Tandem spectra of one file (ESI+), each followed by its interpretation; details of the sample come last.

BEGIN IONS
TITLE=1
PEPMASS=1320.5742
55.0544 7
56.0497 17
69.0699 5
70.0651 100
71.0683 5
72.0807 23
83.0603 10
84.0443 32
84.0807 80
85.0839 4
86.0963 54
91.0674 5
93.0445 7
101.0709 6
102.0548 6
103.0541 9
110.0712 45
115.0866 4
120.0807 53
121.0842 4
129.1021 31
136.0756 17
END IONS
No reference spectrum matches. Formula: undetermined. By mass alone: 120.0807 C8H10N+, 110.0712 C5H8N3+, 86.0963 C5H12N+, 84.0807 C5H10N+, 70.0651 C4H8N+. Commonly read as 120.0807 (phenylalanine immonium), 110.0712 (histidine immonium), 86.0963 (leucine or isoleucine immonium), though other structures fit. It comes off at 5.1 min.

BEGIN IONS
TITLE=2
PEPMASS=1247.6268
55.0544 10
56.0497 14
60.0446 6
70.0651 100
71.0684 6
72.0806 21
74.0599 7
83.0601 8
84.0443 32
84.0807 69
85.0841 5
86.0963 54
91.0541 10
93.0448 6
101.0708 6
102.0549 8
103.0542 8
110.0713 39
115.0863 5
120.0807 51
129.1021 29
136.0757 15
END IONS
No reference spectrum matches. Formula: undetermined. By mass alone: 120.0807 C8H10N+, 110.0713 C5H8N3+, 86.0963 C5H12N+, 84.0807 C5H10N+, 70.0651 C4H8N+. Commonly read as 120.0807 (phenylalanine immonium), 110.0713 (histidine immonium), 86.0963 (leucine or isoleucine immonium), though other structures fit. It comes off at 5.1 min.

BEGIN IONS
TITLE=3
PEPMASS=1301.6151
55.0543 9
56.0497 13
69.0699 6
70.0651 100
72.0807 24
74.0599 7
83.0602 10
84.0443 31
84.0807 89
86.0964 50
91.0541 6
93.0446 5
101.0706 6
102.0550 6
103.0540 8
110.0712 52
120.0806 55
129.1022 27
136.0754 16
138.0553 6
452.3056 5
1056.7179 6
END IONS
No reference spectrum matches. Formula: undetermined. By mass alone: 120.0806 C8H10N+, 110.0712 C5H8N3+, 86.0964 C5H12N+, 84.0807 C5H10N+, 70.0651 C4H8N+. Commonly read as 120.0806 (phenylalanine immonium), 110.0712 (histidine immonium), 86.0964 (leucine or isoleucine immonium), though other structures fit. It comes off at 5.1 min.

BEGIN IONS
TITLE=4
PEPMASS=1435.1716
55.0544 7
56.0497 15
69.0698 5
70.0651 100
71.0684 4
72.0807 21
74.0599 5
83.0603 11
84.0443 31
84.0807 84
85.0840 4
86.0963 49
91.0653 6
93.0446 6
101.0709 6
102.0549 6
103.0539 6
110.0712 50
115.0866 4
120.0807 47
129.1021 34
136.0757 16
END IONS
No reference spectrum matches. Formula: undetermined. By mass alone: 120.0807 C8H10N+, 110.0712 C5H8N3+, 86.0963 C5H12N+, 84.0807 C5H10N+, 70.0651 C4H8N+. Commonly read as 120.0807 (phenylalanine immonium), 110.0712 (histidine immonium), 86.0963 (leucine or isoleucine immonium), though other structures fit. It comes off at 5.1 min.

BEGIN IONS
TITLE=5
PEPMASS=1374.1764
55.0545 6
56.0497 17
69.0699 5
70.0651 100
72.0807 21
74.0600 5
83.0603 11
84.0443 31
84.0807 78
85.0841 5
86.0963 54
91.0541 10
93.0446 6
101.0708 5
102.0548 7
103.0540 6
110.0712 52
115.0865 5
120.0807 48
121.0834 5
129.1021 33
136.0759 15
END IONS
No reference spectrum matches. Formula: undetermined. By mass alone: 120.0807 C8H10N+, 110.0712 C5H8N3+, 86.0963 C5H12N+, 84.0807 C5H10N+, 70.0651 C4H8N+. Commonly read as 120.0807 (phenylalanine immonium), 110.0712 (histidine immonium), 86.0963 (leucine or isoleucine immonium), though other structures fit. It comes off at 5.1 min.

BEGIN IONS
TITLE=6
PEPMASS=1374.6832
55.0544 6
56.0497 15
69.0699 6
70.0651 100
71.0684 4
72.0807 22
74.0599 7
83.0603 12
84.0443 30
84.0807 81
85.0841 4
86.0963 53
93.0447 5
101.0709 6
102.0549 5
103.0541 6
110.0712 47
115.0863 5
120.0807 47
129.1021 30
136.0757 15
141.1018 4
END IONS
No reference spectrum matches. Formula: undetermined. By mass alone: 120.0807 C8H10N+, 110.0712 C5H8N3+, 86.0963 C5H12N+, 84.0807 C5H10N+, 70.0651 C4H8N+. Commonly read as 120.0807 (phenylalanine immonium), 110.0712 (histidine immonium), 86.0963 (leucine or isoleucine immonium), though other structures fit. It comes off at 5.1 min.

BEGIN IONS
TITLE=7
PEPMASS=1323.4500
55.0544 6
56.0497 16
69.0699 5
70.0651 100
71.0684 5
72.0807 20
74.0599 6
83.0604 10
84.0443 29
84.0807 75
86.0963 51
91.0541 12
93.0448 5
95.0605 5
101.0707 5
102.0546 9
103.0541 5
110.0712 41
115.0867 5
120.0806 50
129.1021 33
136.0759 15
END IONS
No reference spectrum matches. Formula: undetermined. By mass alone: 120.0806 C8H10N+, 110.0712 C5H8N3+, 86.0963 C5H12N+, 84.0807 C5H10N+, 70.0651 C4H8N+. Commonly read as 120.0806 (phenylalanine immonium), 110.0712 (histidine immonium), 86.0963 (leucine or isoleucine immonium), though other structures fit. It comes off at 5.1 min.

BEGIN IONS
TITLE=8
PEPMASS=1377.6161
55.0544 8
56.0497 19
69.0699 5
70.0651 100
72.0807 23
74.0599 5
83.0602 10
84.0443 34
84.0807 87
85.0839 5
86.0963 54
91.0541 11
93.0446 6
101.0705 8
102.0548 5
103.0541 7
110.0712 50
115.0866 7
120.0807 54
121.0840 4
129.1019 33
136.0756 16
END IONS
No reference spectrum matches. Formula: undetermined. By mass alone: 120.0807 C8H10N+, 110.0712 C5H8N3+, 86.0963 C5H12N+, 84.0807 C5H10N+, 70.0651 C4H8N+. Commonly read as 120.0807 (phenylalanine immonium), 110.0712 (histidine immonium), 86.0963 (leucine or isoleucine immonium), though other structures fit. It comes off at 5.1 min.

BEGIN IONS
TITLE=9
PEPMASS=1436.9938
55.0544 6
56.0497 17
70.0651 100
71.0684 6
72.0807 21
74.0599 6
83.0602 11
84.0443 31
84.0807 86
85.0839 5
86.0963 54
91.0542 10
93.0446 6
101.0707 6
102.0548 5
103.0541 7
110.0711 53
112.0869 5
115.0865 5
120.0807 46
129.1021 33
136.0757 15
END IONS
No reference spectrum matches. Formula: undetermined. By mass alone: 120.0807 C8H10N+, 110.0711 C5H8N3+, 86.0963 C5H12N+, 84.0807 C5H10N+, 70.0651 C4H8N+. Commonly read as 120.0807 (phenylalanine immonium), 110.0711 (histidine immonium), 86.0963 (leucine or isoleucine immonium), though other structures fit. It comes off at 5.2 min.

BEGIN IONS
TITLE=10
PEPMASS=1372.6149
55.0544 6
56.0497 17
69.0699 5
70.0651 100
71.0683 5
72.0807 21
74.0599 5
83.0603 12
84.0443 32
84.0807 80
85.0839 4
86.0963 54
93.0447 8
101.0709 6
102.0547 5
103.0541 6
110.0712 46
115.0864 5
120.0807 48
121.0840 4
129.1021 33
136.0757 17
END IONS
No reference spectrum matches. Formula: undetermined. By mass alone: 120.0807 C8H10N+, 110.0712 C5H8N3+, 86.0963 C5H12N+, 84.0807 C5H10N+, 70.0651 C4H8N+. Commonly read as 120.0807 (phenylalanine immonium), 110.0712 (histidine immonium), 86.0963 (leucine or isoleucine immonium), though other structures fit. It comes off at 5.2 min.

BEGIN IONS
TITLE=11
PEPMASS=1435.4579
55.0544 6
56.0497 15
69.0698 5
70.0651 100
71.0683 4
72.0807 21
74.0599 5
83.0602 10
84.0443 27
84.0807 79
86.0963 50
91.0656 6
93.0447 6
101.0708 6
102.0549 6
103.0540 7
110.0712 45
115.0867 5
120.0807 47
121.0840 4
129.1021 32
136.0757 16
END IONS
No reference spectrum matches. Formula: undetermined. By mass alone: 120.0807 C8H10N+, 110.0712 C5H8N3+, 86.0963 C5H12N+, 84.0807 C5H10N+, 70.0651 C4H8N+. Commonly read as 120.0807 (phenylalanine immonium), 110.0712 (histidine immonium), 86.0963 (leucine or isoleucine immonium), though other structures fit. It comes off at 5.2 min.

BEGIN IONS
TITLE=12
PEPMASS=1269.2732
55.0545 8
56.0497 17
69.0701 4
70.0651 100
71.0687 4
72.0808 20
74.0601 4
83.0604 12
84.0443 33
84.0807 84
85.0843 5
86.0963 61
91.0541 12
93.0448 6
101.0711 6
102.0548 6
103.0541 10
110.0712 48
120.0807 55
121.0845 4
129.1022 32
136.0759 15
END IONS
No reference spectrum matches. Formula: undetermined. By mass alone: 120.0807 C8H10N+, 110.0712 C5H8N3+, 86.0963 C5H12N+, 84.0807 C5H10N+, 70.0651 C4H8N+. Commonly read as 120.0807 (phenylalanine immonium), 110.0712 (histidine immonium), 86.0963 (leucine or isoleucine immonium), though other structures fit. It comes off at 5.2 min.

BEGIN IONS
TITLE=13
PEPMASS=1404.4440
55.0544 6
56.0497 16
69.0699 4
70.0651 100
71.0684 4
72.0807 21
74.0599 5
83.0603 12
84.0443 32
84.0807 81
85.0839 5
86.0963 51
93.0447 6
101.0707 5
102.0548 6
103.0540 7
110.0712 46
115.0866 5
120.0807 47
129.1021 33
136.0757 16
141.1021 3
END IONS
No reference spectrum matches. Formula: undetermined. By mass alone: 120.0807 C8H10N+, 110.0712 C5H8N3+, 86.0963 C5H12N+, 84.0807 C5H10N+, 70.0651 C4H8N+. Commonly read as 120.0807 (phenylalanine immonium), 110.0712 (histidine immonium), 86.0963 (leucine or isoleucine immonium), though other structures fit. It comes off at 5.2 min.

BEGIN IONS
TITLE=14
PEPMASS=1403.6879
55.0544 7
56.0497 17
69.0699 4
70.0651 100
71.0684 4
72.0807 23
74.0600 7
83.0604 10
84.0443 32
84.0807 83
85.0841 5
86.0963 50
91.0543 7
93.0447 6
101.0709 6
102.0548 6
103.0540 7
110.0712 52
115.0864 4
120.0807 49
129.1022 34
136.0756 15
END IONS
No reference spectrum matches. Formula: undetermined. By mass alone: 120.0807 C8H10N+, 110.0712 C5H8N3+, 86.0963 C5H12N+, 84.0807 C5H10N+, 70.0651 C4H8N+. Commonly read as 120.0807 (phenylalanine immonium), 110.0712 (histidine immonium), 86.0963 (leucine or isoleucine immonium), though other structures fit. It comes off at 5.2 min.

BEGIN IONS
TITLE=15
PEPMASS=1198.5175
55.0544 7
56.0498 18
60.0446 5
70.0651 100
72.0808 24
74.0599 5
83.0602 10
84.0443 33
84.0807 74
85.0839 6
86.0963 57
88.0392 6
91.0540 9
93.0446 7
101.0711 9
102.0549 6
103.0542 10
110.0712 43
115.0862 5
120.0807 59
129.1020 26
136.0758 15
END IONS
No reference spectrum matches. Formula: undetermined. By mass alone: 120.0807 C8H10N+, 110.0712 C5H8N3+, 86.0963 C5H12N+, 84.0807 C5H10N+, 70.0651 C4H8N+. Commonly read as 120.0807 (phenylalanine immonium), 110.0712 (histidine immonium), 86.0963 (leucine or isoleucine immonium), though other structures fit. It comes off at 5.2 min.

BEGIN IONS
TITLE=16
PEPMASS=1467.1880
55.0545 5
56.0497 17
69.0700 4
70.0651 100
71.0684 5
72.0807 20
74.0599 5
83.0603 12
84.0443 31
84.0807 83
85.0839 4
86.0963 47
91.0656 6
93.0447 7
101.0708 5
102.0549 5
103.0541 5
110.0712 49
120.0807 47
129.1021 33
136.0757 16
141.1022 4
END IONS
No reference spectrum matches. Formula: undetermined. By mass alone: 120.0807 C8H10N+, 110.0712 C5H8N3+, 86.0963 C5H12N+, 84.0807 C5H10N+, 70.0651 C4H8N+. Commonly read as 120.0807 (phenylalanine immonium), 110.0712 (histidine immonium), 86.0963 (leucine or isoleucine immonium), though other structures fit. It comes off at 5.2 min.

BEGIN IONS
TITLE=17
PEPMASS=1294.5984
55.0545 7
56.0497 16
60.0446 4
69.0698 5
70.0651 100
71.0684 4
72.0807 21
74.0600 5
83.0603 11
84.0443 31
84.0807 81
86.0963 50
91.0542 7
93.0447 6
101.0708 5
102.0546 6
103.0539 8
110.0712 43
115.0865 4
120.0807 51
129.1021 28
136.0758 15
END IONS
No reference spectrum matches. Formula: undetermined. By mass alone: 120.0807 C8H10N+, 110.0712 C5H8N3+, 86.0963 C5H12N+, 84.0807 C5H10N+, 70.0651 C4H8N+. Commonly read as 120.0807 (phenylalanine immonium), 110.0712 (histidine immonium), 86.0963 (leucine or isoleucine immonium), though other structures fit. It comes off at 5.2 min.

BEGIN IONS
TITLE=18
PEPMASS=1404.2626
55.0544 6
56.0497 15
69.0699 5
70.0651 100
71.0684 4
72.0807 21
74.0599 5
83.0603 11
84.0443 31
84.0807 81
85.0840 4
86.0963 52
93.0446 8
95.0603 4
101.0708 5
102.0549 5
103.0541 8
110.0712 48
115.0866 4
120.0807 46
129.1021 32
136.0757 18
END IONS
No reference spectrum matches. Formula: undetermined. By mass alone: 120.0807 C8H10N+, 110.0712 C5H8N3+, 86.0963 C5H12N+, 84.0807 C5H10N+, 70.0651 C4H8N+. Commonly read as 120.0807 (phenylalanine immonium), 110.0712 (histidine immonium), 86.0963 (leucine or isoleucine immonium), though other structures fit. It comes off at 5.2 min.

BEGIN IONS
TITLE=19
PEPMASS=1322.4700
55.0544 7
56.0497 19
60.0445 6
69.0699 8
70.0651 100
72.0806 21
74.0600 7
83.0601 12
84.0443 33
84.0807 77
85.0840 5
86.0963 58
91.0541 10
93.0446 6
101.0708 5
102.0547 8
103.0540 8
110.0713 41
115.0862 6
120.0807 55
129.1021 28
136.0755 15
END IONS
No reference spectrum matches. Formula: undetermined. By mass alone: 120.0807 C8H10N+, 110.0713 C5H8N3+, 86.0963 C5H12N+, 84.0807 C5H10N+, 70.0651 C4H8N+. Commonly read as 120.0807 (phenylalanine immonium), 110.0713 (histidine immonium), 86.0963 (leucine or isoleucine immonium), though other structures fit. It comes off at 5.2 min.

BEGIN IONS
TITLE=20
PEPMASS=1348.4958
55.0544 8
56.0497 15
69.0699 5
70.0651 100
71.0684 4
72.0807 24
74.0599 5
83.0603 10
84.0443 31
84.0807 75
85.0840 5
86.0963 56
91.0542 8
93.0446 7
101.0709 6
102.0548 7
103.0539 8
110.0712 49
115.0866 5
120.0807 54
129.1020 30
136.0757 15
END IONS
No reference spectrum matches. Formula: undetermined. By mass alone: 120.0807 C8H10N+, 110.0712 C5H8N3+, 86.0963 C5H12N+, 84.0807 C5H10N+, 70.0651 C4H8N+. Commonly read as 120.0807 (phenylalanine immonium), 110.0712 (histidine immonium), 86.0963 (leucine or isoleucine immonium), though other structures fit. It comes off at 5.3 min.

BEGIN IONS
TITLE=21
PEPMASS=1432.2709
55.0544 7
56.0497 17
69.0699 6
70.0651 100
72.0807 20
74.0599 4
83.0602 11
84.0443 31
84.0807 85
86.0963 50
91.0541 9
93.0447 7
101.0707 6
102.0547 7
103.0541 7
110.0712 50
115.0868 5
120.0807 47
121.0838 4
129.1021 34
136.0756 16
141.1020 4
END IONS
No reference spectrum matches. Formula: undetermined. By mass alone: 120.0807 C8H10N+, 110.0712 C5H8N3+, 86.0963 C5H12N+, 84.0807 C5H10N+, 70.0651 C4H8N+. Commonly read as 120.0807 (phenylalanine immonium), 110.0712 (histidine immonium), 86.0963 (leucine or isoleucine immonium), though other structures fit. It comes off at 5.3 min.

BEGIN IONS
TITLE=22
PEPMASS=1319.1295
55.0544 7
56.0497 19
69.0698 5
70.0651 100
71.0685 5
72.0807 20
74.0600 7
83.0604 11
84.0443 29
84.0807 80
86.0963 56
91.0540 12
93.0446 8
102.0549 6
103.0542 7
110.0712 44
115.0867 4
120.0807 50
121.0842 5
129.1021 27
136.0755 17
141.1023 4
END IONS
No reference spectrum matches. Formula: undetermined. By mass alone: 120.0807 C8H10N+, 110.0712 C5H8N3+, 86.0963 C5H12N+, 84.0807 C5H10N+, 70.0651 C4H8N+. Commonly read as 120.0807 (phenylalanine immonium), 110.0712 (histidine immonium), 86.0963 (leucine or isoleucine immonium), though other structures fit. It comes off at 5.3 min.

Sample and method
Organism: Mus musculus
Acquired on: Q Exactive
Preparation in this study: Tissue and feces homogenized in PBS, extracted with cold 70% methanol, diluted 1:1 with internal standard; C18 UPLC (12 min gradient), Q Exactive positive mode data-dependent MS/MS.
Material: blood serum
Extract: 70% methanol
Genotype: Baat knockout
Title: BAAT knockout mouse metabolome
